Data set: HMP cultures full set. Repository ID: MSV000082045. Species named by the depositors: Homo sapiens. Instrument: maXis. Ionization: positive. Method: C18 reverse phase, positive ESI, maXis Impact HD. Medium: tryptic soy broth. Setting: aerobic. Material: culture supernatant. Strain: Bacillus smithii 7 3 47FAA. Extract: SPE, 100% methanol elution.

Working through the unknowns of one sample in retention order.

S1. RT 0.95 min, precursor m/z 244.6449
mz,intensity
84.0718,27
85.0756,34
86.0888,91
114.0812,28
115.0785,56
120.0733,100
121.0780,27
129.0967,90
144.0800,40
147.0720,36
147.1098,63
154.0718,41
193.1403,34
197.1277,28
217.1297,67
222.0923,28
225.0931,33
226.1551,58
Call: No formula scored well. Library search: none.

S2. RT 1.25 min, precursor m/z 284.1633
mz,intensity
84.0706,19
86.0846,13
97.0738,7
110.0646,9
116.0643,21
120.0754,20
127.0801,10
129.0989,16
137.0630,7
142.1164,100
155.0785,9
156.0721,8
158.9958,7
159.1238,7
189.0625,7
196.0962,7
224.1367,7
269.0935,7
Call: Ion formula probably C18H22NO2+. A better scan would help confirm this. Some main peaks are unassigned, so the spectrum may be mixed.

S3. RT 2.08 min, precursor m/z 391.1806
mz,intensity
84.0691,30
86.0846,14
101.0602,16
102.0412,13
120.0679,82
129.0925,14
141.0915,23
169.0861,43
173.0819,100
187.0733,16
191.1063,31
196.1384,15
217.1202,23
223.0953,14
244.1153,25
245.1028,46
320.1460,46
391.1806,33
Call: By mass alone: 141.0915 C8H13O2+, 101.0602 C5H9O2+. No formula scored well. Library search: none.

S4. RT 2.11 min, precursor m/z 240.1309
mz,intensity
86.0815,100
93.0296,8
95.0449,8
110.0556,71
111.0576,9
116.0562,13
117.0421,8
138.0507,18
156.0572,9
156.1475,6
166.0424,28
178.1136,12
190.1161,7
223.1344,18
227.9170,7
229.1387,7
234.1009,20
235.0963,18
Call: Ion formula probably C6H18N5O5+. May be an in-source fragment.

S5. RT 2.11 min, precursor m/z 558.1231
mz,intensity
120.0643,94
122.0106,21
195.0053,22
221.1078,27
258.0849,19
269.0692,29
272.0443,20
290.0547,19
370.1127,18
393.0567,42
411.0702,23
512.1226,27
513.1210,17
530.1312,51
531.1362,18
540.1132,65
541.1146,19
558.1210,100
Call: Neutral losses: H2O to 540.1132. By mass alone: 120.0643 C4H10NO3+. Candidate ion formulas, none certain: C18H30N3O13P2+ (88% of fragment height). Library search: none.

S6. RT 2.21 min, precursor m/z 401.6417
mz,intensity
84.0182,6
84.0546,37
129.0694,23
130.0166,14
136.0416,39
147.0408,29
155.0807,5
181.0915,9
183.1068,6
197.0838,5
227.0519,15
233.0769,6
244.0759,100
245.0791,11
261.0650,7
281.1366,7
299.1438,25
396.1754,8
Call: By mass alone: 129.0694 C10H9+, 84.0546 C3H6N3+. No formula scored well. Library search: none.

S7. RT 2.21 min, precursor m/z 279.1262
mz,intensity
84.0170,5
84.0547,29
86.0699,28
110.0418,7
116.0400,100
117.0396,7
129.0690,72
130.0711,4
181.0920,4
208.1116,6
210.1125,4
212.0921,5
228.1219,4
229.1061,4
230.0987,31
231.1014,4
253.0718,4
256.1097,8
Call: By mass alone: 86.0699 C3H8N3+, 84.0547 C3H6N3+. No formula scored well. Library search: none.

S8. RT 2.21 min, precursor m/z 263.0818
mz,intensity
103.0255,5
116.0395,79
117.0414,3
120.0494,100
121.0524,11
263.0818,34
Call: No formula scored well. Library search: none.

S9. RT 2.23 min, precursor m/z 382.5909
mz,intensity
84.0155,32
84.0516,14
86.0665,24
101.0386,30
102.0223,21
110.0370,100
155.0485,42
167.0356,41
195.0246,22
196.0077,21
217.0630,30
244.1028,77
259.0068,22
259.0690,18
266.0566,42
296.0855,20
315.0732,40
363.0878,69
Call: By mass alone: 101.0386 C8H5+. No formula scored well. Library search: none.

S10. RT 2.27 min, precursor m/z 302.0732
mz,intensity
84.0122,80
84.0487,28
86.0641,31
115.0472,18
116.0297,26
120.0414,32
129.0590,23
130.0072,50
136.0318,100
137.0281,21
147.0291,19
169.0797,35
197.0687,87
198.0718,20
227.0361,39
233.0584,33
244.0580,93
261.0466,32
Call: No formula scored well. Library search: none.

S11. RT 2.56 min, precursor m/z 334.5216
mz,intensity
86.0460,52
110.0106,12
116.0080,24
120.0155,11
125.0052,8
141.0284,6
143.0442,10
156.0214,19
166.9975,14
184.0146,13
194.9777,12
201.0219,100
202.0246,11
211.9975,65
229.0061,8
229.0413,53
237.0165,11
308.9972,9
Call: No formula scored well. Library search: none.

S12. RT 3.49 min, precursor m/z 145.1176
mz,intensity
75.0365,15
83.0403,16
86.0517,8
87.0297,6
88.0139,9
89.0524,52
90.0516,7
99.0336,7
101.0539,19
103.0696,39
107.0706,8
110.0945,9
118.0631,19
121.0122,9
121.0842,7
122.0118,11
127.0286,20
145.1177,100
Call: Neutral losses: C3H6 to 103.0696. No formula scored well. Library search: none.

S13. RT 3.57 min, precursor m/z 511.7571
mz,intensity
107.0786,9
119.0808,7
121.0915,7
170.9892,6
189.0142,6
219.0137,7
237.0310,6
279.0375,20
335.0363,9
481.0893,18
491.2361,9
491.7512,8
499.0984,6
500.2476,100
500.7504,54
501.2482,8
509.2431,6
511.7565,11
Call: By mass alone: 119.0808 C4H11N2O2+. No formula scored well. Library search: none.

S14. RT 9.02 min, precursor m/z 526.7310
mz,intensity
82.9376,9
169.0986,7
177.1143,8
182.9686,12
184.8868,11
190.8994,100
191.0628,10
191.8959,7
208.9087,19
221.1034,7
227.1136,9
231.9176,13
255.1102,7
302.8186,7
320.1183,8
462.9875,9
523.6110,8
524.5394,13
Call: Likely inorganic or metal-containing ion. A better scan would help confirm this.
